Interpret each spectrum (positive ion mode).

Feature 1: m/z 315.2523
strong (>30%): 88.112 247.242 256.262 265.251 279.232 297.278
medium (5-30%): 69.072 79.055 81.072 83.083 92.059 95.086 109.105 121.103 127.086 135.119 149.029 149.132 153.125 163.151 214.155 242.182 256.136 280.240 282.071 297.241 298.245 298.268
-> Losses from the precursor: H2O to 297.241, 2 H2O to 279.232. Fragment formulas: 297.241 C18H33O3+, 279.232 C18H31O2+, 95.086 C7H11+. Best ion formula, uncertain: C18H35O4+. Eluted at 2.5 min.

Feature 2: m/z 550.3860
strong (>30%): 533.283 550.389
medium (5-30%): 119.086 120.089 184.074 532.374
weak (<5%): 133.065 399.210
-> Fragment formulas: 532.374 C28H55NO6P+, 184.074 C5H15NO4P+, 133.065 C9H9O+, 119.086 C9H11+. Ion formula C28H57NO7P+; adduct and structure open. Eluted at 2.5 min.

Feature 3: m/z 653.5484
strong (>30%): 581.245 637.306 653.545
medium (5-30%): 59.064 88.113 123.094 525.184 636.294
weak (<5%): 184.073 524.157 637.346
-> Best ion formula, uncertain: C38H73N2O6+. Another ion of the same compound would help confirm this. Eluted at 2.5 min.

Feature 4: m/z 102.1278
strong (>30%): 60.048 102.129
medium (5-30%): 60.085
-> Best ion formula, uncertain: C6H16N+. Eluted at 2.5 min.

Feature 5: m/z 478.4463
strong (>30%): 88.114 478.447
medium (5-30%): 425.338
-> Low-mass fragments fit 88.114 C5H14N+. No confident formula. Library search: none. Eluted at 2.5 min.

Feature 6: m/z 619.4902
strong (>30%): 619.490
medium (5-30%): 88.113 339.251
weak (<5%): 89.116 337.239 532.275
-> Best ion formula, uncertain: C36H68NaO6+. Another ion of the same compound would help confirm this. Eluted at 2.6 min.

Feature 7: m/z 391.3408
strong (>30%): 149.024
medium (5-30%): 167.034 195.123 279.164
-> Best ion formula, uncertain: C22H47O5+. A better scan would help confirm this. Eluted at 2.6 min.

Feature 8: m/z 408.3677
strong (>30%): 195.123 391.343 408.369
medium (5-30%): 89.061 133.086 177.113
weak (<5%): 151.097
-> Losses from the precursor: NH3 to 391.343. Fragment formulas: 391.343 C22H47O5+, 195.123 C8H19O5+. [M+NH4]+ of C22H46O5; a weak lead is 2-[2-[2-(2-tetradecoxyethoxy)ethoxy]ethoxy]ethanol, CCCCCCCCCCCCCCOCCOCCOCCOCCO or something close to it. Likely class: Organooxygen compounds. Confidence 0.51. Eluted at 2.6 min.
Ranked candidates for C22H46O5 [M+NH4]+: 2-[2-[2-(2-tetradecoxyethoxy)ethoxy]ethoxy]ethanol, CCCCCCCCCCCCCCOCCOCCOCCOCCO 51%; something else 49%

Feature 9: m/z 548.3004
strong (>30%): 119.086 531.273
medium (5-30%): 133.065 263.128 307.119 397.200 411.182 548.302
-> Losses from the precursor: NH3 to 531.273. Main product ions: 531.273 C33H39O6+, 119.086 C9H11+. Ion C33H42NO6+, likely [M+NH4]+ of C33H38O6; structure open. Confidence 0.90. Eluted at 2.6 min.

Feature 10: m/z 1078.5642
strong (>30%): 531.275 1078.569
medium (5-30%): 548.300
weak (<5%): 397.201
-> Best ion formula, uncertain: C66H80NO12+. Another ion of the same compound would help confirm this. Much of the strong signal is not assigned to this ion. Eluted at 2.6 min.

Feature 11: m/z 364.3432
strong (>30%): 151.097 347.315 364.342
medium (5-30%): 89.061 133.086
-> Peaks explained: 347.315 C20H43O4+, 151.097 C6H15O4+. Likely 2-[2-(2-tetradecoxyethoxy)ethoxy]ethanol, CCCCCCCCCCCCCCOCCOCCOCCO or a close isomer (C20H42O4, [M+NH4]+). Likely class: Organooxygen compounds. Confidence 0.72. Eluted at 2.6 min.
Ranked candidates for C20H42O4 [M+NH4]+: 2-[2-(2-tetradecoxyethoxy)ethoxy]ethanol, CCCCCCCCCCCCCCOCCOCCOCCO 72%; something else 28%

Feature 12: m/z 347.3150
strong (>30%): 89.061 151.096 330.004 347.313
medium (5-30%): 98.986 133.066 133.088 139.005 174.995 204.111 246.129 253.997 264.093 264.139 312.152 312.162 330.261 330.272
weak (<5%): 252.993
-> [M+H]+ of C20H42O4; a weak lead is 2-[2-(2-tetradecoxyethoxy)ethoxy]ethanol, CCCCCCCCCCCCCCOCCOCCOCCO or something close to it. Likely class: Organooxygen compounds. Confidence 0.64. Eluted at 2.7 min.
Ranked candidates for C20H42O4 [M+H]+: 2-[2-(2-tetradecoxyethoxy)ethoxy]ethanol, CCCCCCCCCCCCCCOCCOCCOCCO 64%; 2-[2-(2-tetradecan-2-yloxyethoxy)ethoxy]ethanol, CCCCCCCCCCCCC(C)OCCOCCOCCO 3%; something else 33%

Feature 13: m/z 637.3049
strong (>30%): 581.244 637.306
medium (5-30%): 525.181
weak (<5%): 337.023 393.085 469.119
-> Losses from the precursor: C4H8 to 581.244. Best ion formula, uncertain: C33H51O8P2+. Another ion of the same compound would help confirm this. Confidence 0.69. Eluted at 2.7 min.

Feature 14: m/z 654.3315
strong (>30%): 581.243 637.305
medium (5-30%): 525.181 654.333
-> Losses from the precursor: NH3 to 637.305. Main product ions: 637.305 C33H51O8P2+, 581.243 C29H43O8P2+, 525.181 C25H35O8P2+. Best ion formula, uncertain: C33H54NO8P2+. Confidence 0.51. Eluted at 2.7 min.
Ranked candidates for C33H50O8P2 [M+NH4]+: CC(C)(C)c1ccc(OP2(=O)OCC3(CO2)COP(=O)(Oc2ccc(C(C)(C)C)cc2C(C)(C)C)OC3)c(C(C)(C)C)c1 38%; something else 62%

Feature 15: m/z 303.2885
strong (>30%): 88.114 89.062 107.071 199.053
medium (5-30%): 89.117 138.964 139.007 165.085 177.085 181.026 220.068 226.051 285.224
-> Ion formula C18H39O3+; adduct and structure open. Another ion of the same compound would help confirm this. Eluted at 2.7 min.

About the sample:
Source: Homo sapiens
Study design: Plasma untargeted metabolomics and lipidomics of scleroderma patients at low or high risk of pulmonary arterial hypertension (PAH) compared with healthy controls. High-risk patients underwent catheterization and were classed as normal, borderline or PAH. Blood was drawn at rest and at peak exercise.
Sample: material: plasma; method: reversed-phase LC-MS, positive mode, QTOF; clinical group: healthy control; treatment: peak exercise
Project: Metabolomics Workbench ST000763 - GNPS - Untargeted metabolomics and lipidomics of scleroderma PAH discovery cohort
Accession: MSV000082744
